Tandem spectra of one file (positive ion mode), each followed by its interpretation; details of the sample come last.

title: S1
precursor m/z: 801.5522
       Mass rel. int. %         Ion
    203.142           8  C14H19O+
    219.174         100  C15H23O+
    728.464          11 C44H62N3O6+ (loss of C4H11N)
    784.526          44 C48H70N3O6+ (loss of NH3)
    801.552          63 precursor
Tentatively Irganox 3114, CC(C)(C)c1cc(Cn2c(=O)n(Cc3cc(C(C)(C)C)c(O)c(C(C)(C)C)c3)c(=O)n(Cc3cc(C(C)(C)C)c(O)c(C(C)(C)C)c3)c2=O)cc(C(C)(C)C)c1O (C48H69N3O6, [M+NH4]+). (p = 0.66). Observed at 5.6 min.
Candidates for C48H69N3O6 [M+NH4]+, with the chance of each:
  Irganox 3114, CC(C)(C)c1cc(Cn2c(=O)n(Cc3cc(C(C)(C)C)c(O)c(C(C)(C)C)c3)c(=O)n(Cc3cc(C(C)(C)C)c(O)c(C(C)(C)C)c3)c2=O)cc(C(C)(C)C)c1O: 66%
  none of these: 34%

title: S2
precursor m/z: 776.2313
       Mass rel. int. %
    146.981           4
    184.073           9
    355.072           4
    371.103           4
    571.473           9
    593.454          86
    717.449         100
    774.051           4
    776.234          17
Reads as siloxane background ion. A better scan would help confirm this. (p = 0.93). Observed at 5.5 min.

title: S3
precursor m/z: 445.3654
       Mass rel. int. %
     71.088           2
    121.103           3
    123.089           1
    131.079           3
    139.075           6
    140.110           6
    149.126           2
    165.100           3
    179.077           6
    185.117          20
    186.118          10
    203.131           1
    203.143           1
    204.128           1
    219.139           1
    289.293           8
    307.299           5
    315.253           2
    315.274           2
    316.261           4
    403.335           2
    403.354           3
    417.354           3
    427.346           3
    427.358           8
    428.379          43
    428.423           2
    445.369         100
Best ion formula, uncertain: C29H49O3+. A better scan would help confirm this. Observed at 5.5 min.

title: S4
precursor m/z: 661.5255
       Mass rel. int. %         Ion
    264.269           9  C18H34N+
    280.262           5 C18H34NO+
    502.500          33 C34H64NO+
    520.509          96 C34H66NO2+
    600.475           6 C34H67NO5P+ (loss of C2H7NO)
    643.521          12
    661.530         100 precursor
Probably PE-Cer 34:1;O2, C36H73N2O6P, as [M+H]+. (p = 0.73). Observed at 6.0 min.

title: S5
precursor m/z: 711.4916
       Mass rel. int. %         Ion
     59.063           7
    528.475          55
    652.468         100 C41H64O6+•
Best ion formula, uncertain: C42H67N2O7+. This ion alone may not settle the call. (p = 0.80). Observed at 5.4 min.

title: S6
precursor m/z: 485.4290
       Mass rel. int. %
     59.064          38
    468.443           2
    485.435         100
Best ion formula, uncertain: C28H57N2O4+. This ion alone may not settle the call. Observed at 5.6 min.

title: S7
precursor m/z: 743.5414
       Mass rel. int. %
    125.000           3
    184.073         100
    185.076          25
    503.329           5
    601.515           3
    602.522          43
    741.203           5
Best ion formula, uncertain: C41H77NO8P+. Class: Glycerophospholipids. What was isolated is the M+1 isotope of that ion. (p = 0.85). Observed at 6.5 min.

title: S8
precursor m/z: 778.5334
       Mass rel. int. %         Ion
    146.982           1 C2H5NaO4P+
    573.487           2
    595.469          11
    719.462          14 C39H69NaO8P+ (loss of C3H9N)
    776.054           1
    778.536         100 precursor
Best ion formula, uncertain: C42H78NNaO8P+. (p = 0.51). Observed at 5.7 min.

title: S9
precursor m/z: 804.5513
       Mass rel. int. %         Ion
    146.981           1 C2H5NaO4P+
    184.074           1
    599.504           2
    621.486          12
    745.478          15 C41H71NaO8P+ (loss of C3H9N)
    801.978           1
    804.551         100 precursor
Ion C44H80NNaO8P+, likely [M+Na]+ of C44H80NO8P; structure open. Class: Glycerophospholipids. (p = 0.74). Observed at 6.0 min.

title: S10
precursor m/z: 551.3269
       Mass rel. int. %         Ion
    327.079          19 C18H16O4P+
    383.143          28
    439.203          63 C26H32O4P+
    495.264          53 C30H40O4P+ (loss of C4H8)
    551.327         100 precursor
Tentatively bis(2,4-ditert-butylphenyl) phenyl phosphate, CC(C)(C)c1ccc(OP(=O)(Oc2ccccc2)Oc2ccc(C(C)(C)C)cc2C(C)(C)C)c(C(C)(C)C)c1 (C34H47O4P, [M+H]+). (p = 0.55). Observed at 5.6 min.
Candidates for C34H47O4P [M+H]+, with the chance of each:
  bis(2,4-ditert-butylphenyl) phenyl phosphate, CC(C)(C)c1ccc(OP(=O)(Oc2ccccc2)Oc2ccc(C(C)(C)C)cc2C(C)(C)C)c(C(C)(C)C)c1: 55%
  none of these: 45%

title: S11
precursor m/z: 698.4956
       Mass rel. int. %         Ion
    119.087          17
    547.404           3
    557.480           3
    561.373           3
    681.476         100 C42H65O7+ (loss of NH3)
    698.503          66 precursor
Best ion formula, uncertain: C42H68NO7+. (p = 0.58). Observed at 6.1 min.
Candidates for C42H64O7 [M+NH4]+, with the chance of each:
  CCCCCCCCCCCCCCCCCC(=O)OCC(O)C1OC(c2ccc(C)c(C)c2)OC2COC(c3ccc(C)c(C)c3)OC21: 14%
  none of these: 86%

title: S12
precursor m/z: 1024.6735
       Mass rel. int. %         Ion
    264.267           7  C18H34N+
    490.509           2
    502.502           5
    520.510          51
    538.520          11
    682.559           4 C40H76NO7+
    700.566           3
    844.617          12 C46H86NO12+
    862.626           7 C46H88NO13+
   1006.668          59 C52H96NO17+ (loss of H2O)
   1024.679         100 precursor
Tentatively iGb3Cer d18:1/16:0, CCCCCCCCCCCCCC=CC(O)C(COC1OC(CO)C(OC2OC(CO)C(O)C(OC3OC(CO)C(O)C(O)C3O)C2O)C(O)C1O)NC(=O)CCCCCCCCCCCCCCC or a related isomer (C52H97NO18, [M+H]+). Class: Sphingolipids. (p = 0.53). Observed at 5.7 min.
Candidates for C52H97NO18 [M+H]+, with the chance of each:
  CCCCCCCCCCCCCC=CC(O)C(COC1OC(CO)C(OC2OC(CO)C(OC3OC(CO)C(O)C(O)C3O)C(O)C2O)C(O)C1O)NC(=O)CCCCCCCCCCCCCCC: 27%
  iGb3Cer d18:1/16:0, CCCCCCCCCCCCCC=CC(O)C(COC1OC(CO)C(OC2OC(CO)C(O)C(OC3OC(CO)C(O)C(O)C3O)C2O)C(O)C1O)NC(=O)CCCCCCCCCCCCCCC: 7%
  CCCCCCCCCCCCCC=CC(O)C(COC1OC(COC2OC(COC3OC(CO)C(O)C(O)C3O)C(O)C(O)C2O)C(O)C(O)C1O)NC(=O)CCCCCCCCCCCCCCC: 4%
  none of these: 62%

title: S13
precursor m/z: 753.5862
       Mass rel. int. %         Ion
    570.518          17
    580.537           3
    694.512          25 C38H74NNaO6P+ (loss of C3H9N)
    753.587         100 precursor
Ion C41H83N2NaO6P+, likely [M+Na]+ of C41H83N2O6P; structure open. (p = 0.86). Observed at 6.5 min.

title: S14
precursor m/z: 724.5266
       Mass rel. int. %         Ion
    203.179           2
    266.284           3  C18H36N+
    269.226           2
    279.267           2  C19H35O+
    361.274          55 C23H37O3+
    364.262          34
    484.280           6 C25H43NO6P+
    583.507          20 C39H67O3+
    706.516           3 C41H73NO6P+ (loss of H2O)
    724.527         100 precursor
A weak lead: PE O-36:5, C41H74NO7P, [M+H]+. (p = 0.59). Observed at 6.6 min.

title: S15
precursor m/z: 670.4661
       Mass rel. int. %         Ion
    119.086          17    C9H11+
    519.369           4
    533.380           7
    653.443         100 C40H61O7+ (loss of NH3)
    670.470          55 precursor
Ion C40H64NO7+, likely [M+NH4]+ of C40H60O7; structure open. (p = 0.79). Observed at 5.4 min.
Candidates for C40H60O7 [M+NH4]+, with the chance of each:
  CCCCCCCCCCCCCCCCCC(=O)OCC(O)C1OC(c2ccc(C)cc2)OC2COC(c3ccc(C)cc3)OC21: 30%
  CCCCCCCCCCCCCCCCCC(=O)OCC(O)C1OC(c2ccc(C)c(C)c2)OC2COC(c3ccccc3)OC21 (in silico): 3%
  CCCCCCCCCCCCCCCC(=O)OCC(O)C1OC(c2ccc(CC)cc2)OC2COC(c3ccc(CC)cc3)OC21 (in silico): 3%
  none of these: 64%

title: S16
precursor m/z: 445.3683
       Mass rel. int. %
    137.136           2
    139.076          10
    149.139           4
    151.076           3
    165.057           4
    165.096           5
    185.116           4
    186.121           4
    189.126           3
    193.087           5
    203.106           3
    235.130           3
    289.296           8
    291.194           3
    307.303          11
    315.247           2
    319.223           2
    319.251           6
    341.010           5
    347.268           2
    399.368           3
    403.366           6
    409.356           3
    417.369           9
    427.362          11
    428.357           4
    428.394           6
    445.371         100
By mass alone: 149.139 C5H17N4O+. Observed at 5.9 min.

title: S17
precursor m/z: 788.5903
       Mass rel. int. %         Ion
    184.073          13 C5H15NO4P+
    730.538         100 C40H77NO8P+ (loss of C2H6N2)
    788.593          24 precursor
Best ion formula, uncertain: C42H83N3O8P+. (p = 0.58). Observed at 5.6 min.
Candidates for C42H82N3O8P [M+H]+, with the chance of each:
  CCCCCCCCCCCCCCCC(=O)OCC(COP(=O)([O-])OCC[N+](C)(C)C)OC(=O)CCCCCCCCCCCCC1(CCCC)N=N1: 14%
  CCCCCCCCCCCCCCCCCC(=O)OCC(COP(=O)([O-])OCC[N+](C)(C)C)OC(=O)CCCCCCCCCCC1(CCCC)N=N1: 5%
  CCCCCCCCCCCCCCCCCC(=O)OCC(COP(=O)([O-])OCC[N+](C)(C)C)OC(=O)CCCCC1(CCCCCCCCCC)N=N1: 3%
  none of these: 78%

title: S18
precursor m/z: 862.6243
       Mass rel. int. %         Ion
    264.268          18  C18H34N+
    490.496           2
    502.496           9 C34H64NO+
    520.506          75 C34H66NO2+
    538.521          12 C34H68NO3+
    744.554           4
    804.552           9
    844.612          80 C46H86NO12+ (loss of H2O)
    862.626         100 precursor
A weak lead: Hex2Cer 34:1;O2, C46H87NO13, [M+H]+. (p = 0.67). Observed at 5.9 min.

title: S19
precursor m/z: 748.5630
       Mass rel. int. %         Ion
    184.074          17 C5H15NO4P+
    528.504           1
    528.530           3
    546.539           4
    607.476           2 C36H66NO4P+•
    607.502           6
    690.578           2
    719.039           4
    731.484           5
    748.559         100 precursor
Probably LPC 36:5, C44H80NO7P, as [M+H-H2O]+. (p = 0.72). Observed at 6.0 min.

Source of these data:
Sample origin: Homo sapiens
Neuropathy: no neuropathy
Method: reversed-phase LC-MS QTOF positive mode
Clinical group: Pre-diabetic
Material: plasma
Dataset: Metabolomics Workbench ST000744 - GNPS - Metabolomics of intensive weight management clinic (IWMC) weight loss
